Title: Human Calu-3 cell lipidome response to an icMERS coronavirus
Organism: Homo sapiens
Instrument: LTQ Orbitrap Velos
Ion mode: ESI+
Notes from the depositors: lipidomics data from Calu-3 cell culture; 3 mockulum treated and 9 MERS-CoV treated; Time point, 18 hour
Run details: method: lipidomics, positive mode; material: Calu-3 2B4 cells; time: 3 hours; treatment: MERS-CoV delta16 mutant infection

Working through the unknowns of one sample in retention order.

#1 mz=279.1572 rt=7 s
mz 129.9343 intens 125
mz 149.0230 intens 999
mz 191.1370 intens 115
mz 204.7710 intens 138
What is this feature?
Ion C16H23O4+, likely [M+H]+ of C16H22O4; structure open.
Fragment ions: 149.0230: C8H5O3+
Structure candidates for C16H22O4 [M+H]+, most likely first: Diisobutyl phthalate, CC(C)COC(=O)c1ccccc1C(=O)OCC(C)C 27% | Octyl hydrogen phthalate, CCCCCCCCOC(=O)c1ccccc1C(=O)O 7% | Dibutyl phthalate, CCCCOC(=O)c1ccccc1C(=O)OCCCC 7% | 2-Methyl butyl propyl phthalate, CCCOC(=O)c1ccccc1C(=O)OCC(C)CC 3% | not listed 56%

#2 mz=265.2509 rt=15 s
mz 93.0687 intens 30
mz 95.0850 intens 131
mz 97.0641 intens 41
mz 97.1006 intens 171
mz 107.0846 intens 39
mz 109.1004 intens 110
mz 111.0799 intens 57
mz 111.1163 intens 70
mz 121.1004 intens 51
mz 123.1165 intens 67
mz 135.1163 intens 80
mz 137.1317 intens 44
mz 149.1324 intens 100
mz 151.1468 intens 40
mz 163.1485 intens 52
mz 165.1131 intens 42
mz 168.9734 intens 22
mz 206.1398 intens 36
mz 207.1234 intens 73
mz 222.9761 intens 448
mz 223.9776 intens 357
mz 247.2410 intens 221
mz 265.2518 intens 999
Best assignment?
Ion formula C18H33O+; adduct and structure open.
Fragment ions: 265.2518: C18H33O+ (precursor) | 247.2410: C18H31+ | 163.1485: C12H19+ | 151.1468: C11H19+ | 149.1324: C11H17+ | 137.1317: C10H17+ | 135.1163: C10H15+ | 123.1165: C9H15+ | 121.1004: C9H13+ | 111.1163: C8H15+ | 111.0799: C7H11O+ | 109.1004: C8H13+ | 107.0846: C8H11+ | 97.1006: C7H13+ | 97.0641: C6H9O+ | 95.0850: C7H11+ | 93.0687: C7H9+

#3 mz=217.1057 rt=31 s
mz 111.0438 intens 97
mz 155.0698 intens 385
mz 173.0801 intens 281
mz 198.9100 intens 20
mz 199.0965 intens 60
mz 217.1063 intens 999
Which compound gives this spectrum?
Ion formula probably C10H17O5+. This spectrum alone may not be enough to confirm it.
Fragment ions: 217.1063: C10H17O5+ (precursor) | 199.0965: C10H15O4+ | 173.0801: C8H13O4+ | 155.0698: C8H11O3+ | 111.0438: C6H7O2+
Structure candidates, most likely first: bis(2-hydroxyethyl) hexanedioate, O=C(CCCCC(=O)OCCO)OCCO as [M+H-H2O]+ 10% | Lactone G (AA-DEG), O=C1CCCCC(=O)OCCOCCO1 as [M+H]+ 10% | 6-[2-(2-hydroxyethoxy)ethoxy]-6-oxohexanoic acid, O=C(O)CCCCC(=O)OCCOCCO as [M+H-H2O]+ 7% | not listed 73%

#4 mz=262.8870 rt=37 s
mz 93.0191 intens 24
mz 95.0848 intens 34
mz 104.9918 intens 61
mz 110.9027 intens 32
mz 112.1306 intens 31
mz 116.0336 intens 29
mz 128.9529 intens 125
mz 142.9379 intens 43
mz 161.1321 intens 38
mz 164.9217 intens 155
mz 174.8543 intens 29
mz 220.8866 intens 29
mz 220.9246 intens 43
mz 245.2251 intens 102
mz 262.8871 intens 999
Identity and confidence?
Likely inorganic or metal-containing ion.

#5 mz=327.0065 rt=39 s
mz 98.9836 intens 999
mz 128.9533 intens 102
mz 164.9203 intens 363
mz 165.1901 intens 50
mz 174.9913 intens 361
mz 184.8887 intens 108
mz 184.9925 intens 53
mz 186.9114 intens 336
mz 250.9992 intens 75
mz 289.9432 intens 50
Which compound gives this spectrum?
Ion formula probably C9H19Cl3O4P+.
Structure candidates for C9H18Cl3O4P [M+H]+, most likely first: Tris(1-chloro-2-propyl)phosphate, CC(CCl)OP(=O)(OC(C)CCl)OC(C)CCl 20% | not listed 80%

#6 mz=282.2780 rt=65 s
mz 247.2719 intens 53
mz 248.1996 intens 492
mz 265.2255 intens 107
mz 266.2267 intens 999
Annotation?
Ion formula probably C18H36NO+. This scan alone may not settle the call. Much of the strong signal is not assigned to this ion.

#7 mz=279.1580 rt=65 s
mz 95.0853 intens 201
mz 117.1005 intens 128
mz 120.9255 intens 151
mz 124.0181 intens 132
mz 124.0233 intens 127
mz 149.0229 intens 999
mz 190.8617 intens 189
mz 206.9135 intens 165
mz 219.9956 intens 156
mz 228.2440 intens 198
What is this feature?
Ion C16H23O4+, likely [M+H]+ of C16H22O4; structure open.

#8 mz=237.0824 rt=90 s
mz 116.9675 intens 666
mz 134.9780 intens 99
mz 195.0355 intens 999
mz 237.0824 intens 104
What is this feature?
Likely calcium adduct ion: CaC8H21O3S+.

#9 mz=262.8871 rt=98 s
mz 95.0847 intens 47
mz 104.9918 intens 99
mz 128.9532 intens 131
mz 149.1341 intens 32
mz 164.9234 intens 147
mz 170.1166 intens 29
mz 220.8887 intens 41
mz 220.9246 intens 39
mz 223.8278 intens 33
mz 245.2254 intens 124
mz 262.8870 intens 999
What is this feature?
Likely inorganic or metal-containing ion. This scan alone may not settle the call.

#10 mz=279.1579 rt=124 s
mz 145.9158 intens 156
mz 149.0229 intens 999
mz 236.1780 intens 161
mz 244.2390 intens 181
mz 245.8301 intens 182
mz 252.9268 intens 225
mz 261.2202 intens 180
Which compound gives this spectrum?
Ion C16H23O4+, likely [M+H]+ of C16H22O4; structure open.

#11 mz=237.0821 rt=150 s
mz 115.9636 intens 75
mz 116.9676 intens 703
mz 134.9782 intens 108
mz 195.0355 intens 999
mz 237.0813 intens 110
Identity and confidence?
Likely calcium adduct ion: CaC8H21O3S+.

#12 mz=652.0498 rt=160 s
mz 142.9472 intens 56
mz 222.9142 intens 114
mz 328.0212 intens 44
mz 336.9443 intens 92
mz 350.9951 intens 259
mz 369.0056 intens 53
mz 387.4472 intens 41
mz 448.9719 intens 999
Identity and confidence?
Likely inorganic or metal-containing ion.

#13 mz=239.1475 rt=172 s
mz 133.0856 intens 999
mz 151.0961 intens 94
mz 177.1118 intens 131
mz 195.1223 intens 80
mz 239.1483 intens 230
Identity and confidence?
Tentatively pentaethylene glycol, OCCOCCOCCOCCOCCO (C10H22O6, [M+H]+).
Fragment ions: 239.1483: C10H23O6+ (precursor) | 195.1223: C8H19O5+ | 177.1118: C8H17O4+ | 151.0961: C6H15O4+ | 133.0856: C6H13O3+
Structure candidates for C10H22O6 [M+H]+, most likely first: pentaethylene glycol, OCCOCCOCCOCCOCCO 68% | not listed 32%

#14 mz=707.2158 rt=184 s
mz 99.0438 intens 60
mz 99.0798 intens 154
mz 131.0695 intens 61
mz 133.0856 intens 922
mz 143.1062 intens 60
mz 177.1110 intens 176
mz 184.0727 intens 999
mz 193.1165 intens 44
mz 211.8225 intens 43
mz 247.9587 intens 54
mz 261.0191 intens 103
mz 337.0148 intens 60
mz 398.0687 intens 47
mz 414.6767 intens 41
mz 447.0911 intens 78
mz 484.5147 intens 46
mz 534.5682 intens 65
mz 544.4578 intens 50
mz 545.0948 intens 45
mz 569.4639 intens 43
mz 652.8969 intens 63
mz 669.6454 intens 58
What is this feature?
Low-mass fragments fit 143.1062 C8H15O2+, 133.0856 C6H13O3+, 99.0438 C5H7O2+. Candidate ion formulas, none certain: C37H36N2NaO11+, score 0.15. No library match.

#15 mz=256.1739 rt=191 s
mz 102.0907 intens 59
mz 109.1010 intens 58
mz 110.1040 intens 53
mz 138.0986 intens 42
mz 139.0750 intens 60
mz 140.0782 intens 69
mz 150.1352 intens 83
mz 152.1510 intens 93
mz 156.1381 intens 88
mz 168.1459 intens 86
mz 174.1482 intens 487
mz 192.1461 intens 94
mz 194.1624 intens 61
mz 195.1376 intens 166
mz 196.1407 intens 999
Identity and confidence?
Low-mass fragments fit 156.1381 C9H18NO+, 109.1010 C8H13+. No formula scored well. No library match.
